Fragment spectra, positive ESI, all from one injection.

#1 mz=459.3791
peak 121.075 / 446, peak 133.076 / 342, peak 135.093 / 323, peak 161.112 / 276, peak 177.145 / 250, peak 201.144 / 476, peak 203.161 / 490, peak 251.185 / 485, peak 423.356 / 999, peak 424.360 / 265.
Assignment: Precursor loses 2 H2O to 423.356. Low-mass fragments fit 133.076 C8H9N2+. Formula: undetermined. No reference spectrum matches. Eluted at 342 s.

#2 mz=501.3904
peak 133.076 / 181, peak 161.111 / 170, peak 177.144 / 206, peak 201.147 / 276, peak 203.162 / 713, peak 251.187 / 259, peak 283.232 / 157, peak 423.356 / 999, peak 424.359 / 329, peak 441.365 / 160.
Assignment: Low-mass fragments fit 133.076 C8H9N2+. Formula: undetermined. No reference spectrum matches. Eluted at 380 s.

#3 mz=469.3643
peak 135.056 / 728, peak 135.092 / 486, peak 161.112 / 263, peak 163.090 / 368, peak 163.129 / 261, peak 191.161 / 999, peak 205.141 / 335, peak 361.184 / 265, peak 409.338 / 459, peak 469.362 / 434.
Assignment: Formula: undetermined. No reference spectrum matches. Eluted at 403 s.

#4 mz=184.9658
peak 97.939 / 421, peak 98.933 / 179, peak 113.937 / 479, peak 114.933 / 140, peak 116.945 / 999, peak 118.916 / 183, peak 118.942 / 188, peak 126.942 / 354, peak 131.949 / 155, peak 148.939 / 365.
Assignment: Likely inorganic or metal-containing ion. Eluted at 570 s.

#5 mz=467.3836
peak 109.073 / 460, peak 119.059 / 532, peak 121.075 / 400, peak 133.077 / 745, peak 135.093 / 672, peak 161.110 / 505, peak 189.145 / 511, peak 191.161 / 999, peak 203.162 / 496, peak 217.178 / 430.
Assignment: Formula: undetermined. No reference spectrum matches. Eluted at 420 s.

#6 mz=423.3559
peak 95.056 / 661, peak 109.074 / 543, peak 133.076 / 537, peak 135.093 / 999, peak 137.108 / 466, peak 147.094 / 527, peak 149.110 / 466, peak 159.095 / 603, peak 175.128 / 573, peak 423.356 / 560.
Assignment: Low-mass fragments fit 133.076 C8H9N2+. Formula: undetermined. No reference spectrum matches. Eluted at 410 s.

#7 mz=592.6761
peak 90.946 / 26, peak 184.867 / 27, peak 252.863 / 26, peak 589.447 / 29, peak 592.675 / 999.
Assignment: Likely inorganic or metal-containing ion. Eluted at 553 s.

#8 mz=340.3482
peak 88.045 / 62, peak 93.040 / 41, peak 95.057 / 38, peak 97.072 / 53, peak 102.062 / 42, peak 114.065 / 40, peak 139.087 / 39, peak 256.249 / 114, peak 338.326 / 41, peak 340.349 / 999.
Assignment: Formula: undetermined. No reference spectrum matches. Eluted at 439 s.

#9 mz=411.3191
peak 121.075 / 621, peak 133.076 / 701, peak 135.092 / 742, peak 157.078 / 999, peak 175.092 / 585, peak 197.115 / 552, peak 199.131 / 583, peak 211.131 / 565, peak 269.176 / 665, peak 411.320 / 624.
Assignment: Low-mass fragments fit 135.092 C8H11N2+, 133.076 C8H9N2+. Formula: undetermined. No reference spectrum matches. Eluted at 362 s.

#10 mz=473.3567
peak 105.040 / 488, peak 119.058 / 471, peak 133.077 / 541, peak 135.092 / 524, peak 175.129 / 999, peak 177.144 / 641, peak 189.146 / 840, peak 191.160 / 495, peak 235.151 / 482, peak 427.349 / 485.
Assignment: Formula: undetermined. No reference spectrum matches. Eluted at 331 s.

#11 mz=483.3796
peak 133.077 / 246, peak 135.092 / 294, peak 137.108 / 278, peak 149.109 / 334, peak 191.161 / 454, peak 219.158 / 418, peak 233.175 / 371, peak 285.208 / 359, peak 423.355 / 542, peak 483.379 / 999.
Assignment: Low-mass fragments fit 135.092 C8H11N2+. Formula: undetermined. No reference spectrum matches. Eluted at 416 s.

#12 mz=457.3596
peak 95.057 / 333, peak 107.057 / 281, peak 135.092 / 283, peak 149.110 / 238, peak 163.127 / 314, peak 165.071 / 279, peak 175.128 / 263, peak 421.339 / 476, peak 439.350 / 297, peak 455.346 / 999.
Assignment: Low-mass fragments fit 135.092 C8H11N2+. Formula: undetermined. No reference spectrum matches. Eluted at 361 s.

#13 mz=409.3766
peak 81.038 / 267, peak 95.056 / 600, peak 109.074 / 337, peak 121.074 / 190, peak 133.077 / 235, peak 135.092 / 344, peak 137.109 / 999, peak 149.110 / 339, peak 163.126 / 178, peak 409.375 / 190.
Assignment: Low-mass fragments fit 135.092 C8H11N2+. Formula: undetermined. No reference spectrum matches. Eluted at 463 s.

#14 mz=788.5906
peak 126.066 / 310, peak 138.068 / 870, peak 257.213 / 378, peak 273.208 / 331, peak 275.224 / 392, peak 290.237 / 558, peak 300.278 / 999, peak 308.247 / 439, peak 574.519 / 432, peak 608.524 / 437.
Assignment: Precursor loses C6H12O6 to 608.524. Low-mass fragments fit 126.066 C5H8N3O+. Formula: undetermined. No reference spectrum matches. Eluted at 404 s.

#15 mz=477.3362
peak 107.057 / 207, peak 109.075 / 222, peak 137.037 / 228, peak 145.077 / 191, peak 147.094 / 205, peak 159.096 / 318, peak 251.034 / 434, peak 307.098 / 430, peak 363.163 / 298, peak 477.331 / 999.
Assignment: Formula: undetermined. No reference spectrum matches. Eluted at 346 s.

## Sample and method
Organism: Trachymyrmex septentrionalis and its fungal garden
Mass spectrometer: impact HD
Sample: material: fungus garden; extract: dichloromethane:methanol 2:1; latitude and longitude as deposited: 39.75 N, 74.58 W; chamber: top
Dataset: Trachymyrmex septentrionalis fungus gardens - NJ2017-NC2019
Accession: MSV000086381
